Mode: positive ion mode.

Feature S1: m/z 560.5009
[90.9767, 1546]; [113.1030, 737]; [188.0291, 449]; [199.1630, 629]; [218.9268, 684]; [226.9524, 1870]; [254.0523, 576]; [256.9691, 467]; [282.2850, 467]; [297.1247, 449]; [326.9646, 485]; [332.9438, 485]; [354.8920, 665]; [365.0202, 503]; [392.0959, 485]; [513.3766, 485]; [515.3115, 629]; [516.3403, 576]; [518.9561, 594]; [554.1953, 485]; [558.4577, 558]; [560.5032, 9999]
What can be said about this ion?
Ion formula probably C36H66NO3+. A better scan would help confirm this. It comes off at 584 s.

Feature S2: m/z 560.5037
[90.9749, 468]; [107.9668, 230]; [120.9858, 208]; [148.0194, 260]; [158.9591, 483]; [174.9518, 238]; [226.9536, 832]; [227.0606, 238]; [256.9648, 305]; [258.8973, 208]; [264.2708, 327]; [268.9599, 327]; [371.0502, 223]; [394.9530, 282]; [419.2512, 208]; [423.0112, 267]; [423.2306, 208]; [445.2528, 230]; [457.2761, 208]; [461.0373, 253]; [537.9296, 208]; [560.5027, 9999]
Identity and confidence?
Ion formula probably C36H66NO3+. A better scan would help confirm this. It comes off at 585 s.

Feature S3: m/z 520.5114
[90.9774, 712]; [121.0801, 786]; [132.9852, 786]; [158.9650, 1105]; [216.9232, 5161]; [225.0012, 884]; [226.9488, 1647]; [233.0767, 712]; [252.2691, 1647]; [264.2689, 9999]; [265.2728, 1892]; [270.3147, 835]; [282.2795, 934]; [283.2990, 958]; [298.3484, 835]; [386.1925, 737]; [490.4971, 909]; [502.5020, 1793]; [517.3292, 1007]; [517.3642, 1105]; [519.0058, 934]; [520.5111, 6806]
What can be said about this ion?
Ion formula probably C34H66NO2+. It comes off at 586 s.

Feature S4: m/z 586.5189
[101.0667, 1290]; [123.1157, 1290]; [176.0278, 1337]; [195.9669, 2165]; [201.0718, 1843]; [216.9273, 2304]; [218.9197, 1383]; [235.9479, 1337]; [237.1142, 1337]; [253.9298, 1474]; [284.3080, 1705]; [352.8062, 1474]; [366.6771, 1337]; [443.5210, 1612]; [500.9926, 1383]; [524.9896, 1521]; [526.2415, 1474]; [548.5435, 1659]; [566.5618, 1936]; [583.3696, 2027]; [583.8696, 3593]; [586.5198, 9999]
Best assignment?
The ion is C36H69NNaO3+. This ion alone may not settle the call. Much of the strong signal is not assigned to this ion. It comes off at 587 s.

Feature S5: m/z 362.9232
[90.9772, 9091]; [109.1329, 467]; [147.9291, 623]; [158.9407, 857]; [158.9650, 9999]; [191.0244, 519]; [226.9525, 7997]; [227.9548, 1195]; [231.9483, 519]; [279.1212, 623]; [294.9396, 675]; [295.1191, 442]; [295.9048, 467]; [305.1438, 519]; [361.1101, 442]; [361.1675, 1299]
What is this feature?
Likely inorganic or metal-containing ion. It comes off at 590 s.

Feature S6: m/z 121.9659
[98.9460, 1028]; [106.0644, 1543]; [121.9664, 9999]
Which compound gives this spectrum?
Likely inorganic or metal-containing ion. A better scan would help confirm this. It comes off at 592 s.

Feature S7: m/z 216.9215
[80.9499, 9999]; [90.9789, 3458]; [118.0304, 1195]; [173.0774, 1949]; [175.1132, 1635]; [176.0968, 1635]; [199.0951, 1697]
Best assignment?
Likely inorganic or metal-containing ion. It comes off at 593 s.

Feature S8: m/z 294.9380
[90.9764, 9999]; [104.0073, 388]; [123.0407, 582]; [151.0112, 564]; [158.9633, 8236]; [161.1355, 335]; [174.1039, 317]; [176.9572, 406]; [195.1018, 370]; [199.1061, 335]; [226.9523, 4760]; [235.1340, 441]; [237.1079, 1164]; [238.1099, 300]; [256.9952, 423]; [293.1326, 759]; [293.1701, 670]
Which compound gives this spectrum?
Likely inorganic or metal-containing ion. It comes off at 595 s.

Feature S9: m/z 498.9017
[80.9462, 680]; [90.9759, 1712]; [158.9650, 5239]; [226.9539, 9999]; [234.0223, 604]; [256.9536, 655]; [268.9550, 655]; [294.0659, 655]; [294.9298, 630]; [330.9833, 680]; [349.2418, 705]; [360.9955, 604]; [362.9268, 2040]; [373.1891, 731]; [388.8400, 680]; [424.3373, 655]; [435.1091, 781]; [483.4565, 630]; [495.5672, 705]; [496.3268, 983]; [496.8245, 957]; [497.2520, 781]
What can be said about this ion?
Likely inorganic or metal-containing ion. A better scan would help confirm this. It comes off at 598 s.

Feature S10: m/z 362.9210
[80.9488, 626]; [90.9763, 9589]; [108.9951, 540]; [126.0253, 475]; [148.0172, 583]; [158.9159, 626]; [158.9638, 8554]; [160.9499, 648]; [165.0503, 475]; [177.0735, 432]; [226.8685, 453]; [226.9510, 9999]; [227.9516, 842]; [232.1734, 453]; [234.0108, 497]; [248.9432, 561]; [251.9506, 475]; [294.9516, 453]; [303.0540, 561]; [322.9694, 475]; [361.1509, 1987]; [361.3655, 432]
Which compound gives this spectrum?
Likely inorganic or metal-containing ion. It comes off at 599 s.

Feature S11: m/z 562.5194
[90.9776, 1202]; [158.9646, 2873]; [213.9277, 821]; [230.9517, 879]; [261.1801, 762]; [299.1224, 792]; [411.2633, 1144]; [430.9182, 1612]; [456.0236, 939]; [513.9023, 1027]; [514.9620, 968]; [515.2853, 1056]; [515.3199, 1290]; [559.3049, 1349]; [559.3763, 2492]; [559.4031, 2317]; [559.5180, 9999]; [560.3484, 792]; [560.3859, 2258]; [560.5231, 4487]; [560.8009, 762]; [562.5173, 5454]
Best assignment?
The ion is C36H68NO3+. A better scan would help confirm this. Much of the strong signal is not assigned to this ion. It comes off at 601 s.

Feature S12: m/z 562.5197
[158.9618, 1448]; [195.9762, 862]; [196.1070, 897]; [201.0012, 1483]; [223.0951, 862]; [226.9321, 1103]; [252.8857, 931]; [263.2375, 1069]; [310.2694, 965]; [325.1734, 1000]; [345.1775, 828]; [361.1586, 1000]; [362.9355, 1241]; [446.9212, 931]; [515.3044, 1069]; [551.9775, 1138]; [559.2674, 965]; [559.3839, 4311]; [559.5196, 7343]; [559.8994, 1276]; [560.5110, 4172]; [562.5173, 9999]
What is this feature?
The ion is C36H68NO3+. A better scan would help confirm this. Much of the strong signal is not assigned to this ion. It comes off at 602 s.

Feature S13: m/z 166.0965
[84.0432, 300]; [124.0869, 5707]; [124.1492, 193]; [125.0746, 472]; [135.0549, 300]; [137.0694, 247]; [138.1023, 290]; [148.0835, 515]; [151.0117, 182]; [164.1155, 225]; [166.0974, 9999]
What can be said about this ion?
Losses from the precursor: C2H2O to 124.0869. Low-mass fragments fit 138.1023 C7H12N3+, 124.0869 C6H10N3+. No confident formula. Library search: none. It comes off at 602 s.

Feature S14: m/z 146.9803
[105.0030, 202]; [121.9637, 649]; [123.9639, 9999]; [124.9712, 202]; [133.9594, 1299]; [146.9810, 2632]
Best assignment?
Likely inorganic or metal-containing ion. It comes off at 603 s.

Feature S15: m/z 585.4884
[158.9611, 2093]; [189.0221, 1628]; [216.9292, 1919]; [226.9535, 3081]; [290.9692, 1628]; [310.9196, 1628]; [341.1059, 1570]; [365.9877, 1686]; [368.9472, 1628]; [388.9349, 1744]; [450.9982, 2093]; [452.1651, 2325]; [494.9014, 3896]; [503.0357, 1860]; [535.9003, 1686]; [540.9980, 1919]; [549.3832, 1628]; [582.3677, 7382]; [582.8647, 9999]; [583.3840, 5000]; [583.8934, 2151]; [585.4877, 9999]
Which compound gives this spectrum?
Ion formula probably C36H66NaO4+. A better scan would help confirm this. Much of the strong signal is not assigned to this ion. It comes off at 604 s.

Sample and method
Organism or sample type: Homo sapiens
Instrument: impact
Study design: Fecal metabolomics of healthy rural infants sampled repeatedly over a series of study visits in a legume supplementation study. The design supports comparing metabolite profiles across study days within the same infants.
Extract: ethanol-water (9:1)
Time: day 2
Clinical group: healthy
Method: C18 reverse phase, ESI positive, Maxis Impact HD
Material: feces
Study: Malawi Legume Study
